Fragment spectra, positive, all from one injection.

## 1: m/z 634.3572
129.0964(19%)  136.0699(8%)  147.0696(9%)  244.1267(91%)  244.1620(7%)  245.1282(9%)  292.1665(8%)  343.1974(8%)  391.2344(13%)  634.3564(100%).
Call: Ion formula probably C30H48N7O8+. This scan alone may not settle the call. Retention 102 s.
Fragment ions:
- 343.1974 = C15H27N4O5+
- 634.3564 = C30H48N7O8+ precursor

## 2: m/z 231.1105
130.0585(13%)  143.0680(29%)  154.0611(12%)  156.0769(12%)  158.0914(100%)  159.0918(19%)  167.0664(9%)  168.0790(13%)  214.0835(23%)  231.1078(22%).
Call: Formula candidates: C8H15N4O4+ (42% of fragment height). Precursor loses NH3 to 214.0835, C2H5NO2 to 156.0769. Retention 101 s.

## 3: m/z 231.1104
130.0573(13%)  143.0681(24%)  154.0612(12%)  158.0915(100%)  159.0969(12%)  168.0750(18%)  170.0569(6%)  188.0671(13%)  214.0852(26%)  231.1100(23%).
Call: Formula candidates: C8H15N4O4+ (48% of fragment height). If right, neutral C8H14N4O4, [M+H]+. Under C8H15N4O4+: main product ions: 188.0671 C6H10N3O4+, 168.0750 C7H10N3O2+, 158.0915 C6H12N3O2+, 154.0612 C6H8N3O2+. Retention 100 s.

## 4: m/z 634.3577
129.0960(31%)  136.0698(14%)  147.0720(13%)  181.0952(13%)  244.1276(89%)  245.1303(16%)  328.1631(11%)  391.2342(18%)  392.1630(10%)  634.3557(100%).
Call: Ion formula probably C30H48N7O8+. Retention 101 s.
Chance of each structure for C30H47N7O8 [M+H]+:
- CC(C)C(NC(=O)C(CCCCN)NC(=O)C(N)Cc1ccc(O)cc1)C(=O)N1CCCC1C(=O)NC(CCC(N)=O)C(=O)O (in silico) 20%
- other 80%
Fragment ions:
- 244.1276 = C10H18N3O4+
- 392.1630 = C13H24N6O8+•
- 634.3557 = C30H48N7O8+ precursor

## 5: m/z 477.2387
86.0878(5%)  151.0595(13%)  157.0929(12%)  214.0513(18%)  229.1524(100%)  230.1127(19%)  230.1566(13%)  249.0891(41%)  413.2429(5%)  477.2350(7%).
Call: Likely formula C20H36N4O7S ([M+H]+, ion C20H37N4O7S+). Retention 100 s.
Chance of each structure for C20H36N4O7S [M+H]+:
- CCC(C)C(NC(=O)C1CCCN1C(=O)C(CCS(C)=O)NC(=O)C(N)C(C)O)C(=O)O (in silico) 8%
- CC(C)CC(NC(=O)C1CCCN1C(=O)C(CCS(C)=O)NC(=O)C(N)C(C)O)C(=O)O (in silico) 3%
- other 89%
Fragment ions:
- 151.0595 = C5H11O5+
- 229.1524 = C11H21N2O3+
- 230.1127 = C9H16N3O4+
- 477.2350 = C20H37N4O7S+ precursor

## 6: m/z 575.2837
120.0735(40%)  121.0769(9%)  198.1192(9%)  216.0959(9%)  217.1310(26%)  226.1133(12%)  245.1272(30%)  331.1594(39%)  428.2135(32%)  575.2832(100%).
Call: Composition C27H39N6O8+; not identified further. Likely class: Polypeptides. Retention 102 s.
Fragment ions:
- 226.1133 = C5H16N5O5+
- 245.1272 = C14H17N2O2+
- 331.1594 = C13H23N4O6+
- 575.2832 = C27H39N6O8+ precursor

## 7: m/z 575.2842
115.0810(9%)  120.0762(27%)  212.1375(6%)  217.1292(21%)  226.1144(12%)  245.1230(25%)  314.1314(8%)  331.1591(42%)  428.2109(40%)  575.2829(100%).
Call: [M+H]+ of C27H38N6O8; probably NC(=O)CCC(NC(=O)C1CCCN1C(=O)C1CCCN1C(=O)C(N)Cc1ccccc1)C(=O)NC(CO)C(=O)O or a near isomer. Likely class: Polypeptides. Retention 102 s.
Chance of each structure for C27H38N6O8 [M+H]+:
- NC(=O)CCC(NC(=O)C1CCCN1C(=O)C1CCCN1C(=O)C(N)Cc1ccccc1)C(=O)NC(CO)C(=O)O 72%
- other 28%
Fragment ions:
- 120.0762 = C3H10N3O2+
- 217.1292 = C8H17N4O3+
- 226.1144 = C5H16N5O5+
- 245.1230 = C9H17N4O4+
- 331.1591 = C13H23N4O6+
- 428.2109 = C18H30N5O7+ loss of C9H9NO
- 575.2829 = C27H39N6O8+ precursor

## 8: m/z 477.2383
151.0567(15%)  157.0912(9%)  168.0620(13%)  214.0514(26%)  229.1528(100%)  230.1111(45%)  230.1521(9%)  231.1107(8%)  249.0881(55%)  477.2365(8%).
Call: Likely formula C20H36N4O7S ([M+H]+, ion C20H37N4O7S+). This scan alone may not settle the call. Retention 101 s.
Chance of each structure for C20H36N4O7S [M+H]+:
- CCC(C)C(NC(=O)C1CCCN1C(=O)C(CCS(C)=O)NC(=O)C(N)C(C)O)C(=O)O (in silico) 7%
- CC(C)CC(NC(=O)C1CCCN1C(=O)C(CCS(C)=O)NC(=O)C(N)C(C)O)C(=O)O (in silico) 3%
- other 90%
Fragment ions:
- 151.0567 = C9H11S+
- 168.0620 = C3H10N3O5+
- 229.1528 = C11H21N2O3+
- 231.1107 = C13H15N2O2+
- 477.2365 = C20H37N4O7S+ precursor

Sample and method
Study organism: Homo sapiens
Mass spectrometer: maXis
Strain: Escherichia coli MS 115-1
Extract: SPE, 100% methanol elution
Setting: aerobic
Method: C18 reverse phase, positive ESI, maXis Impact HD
Material: culture supernatant
Medium: tryptic soy broth
Project: HMP cultures full set
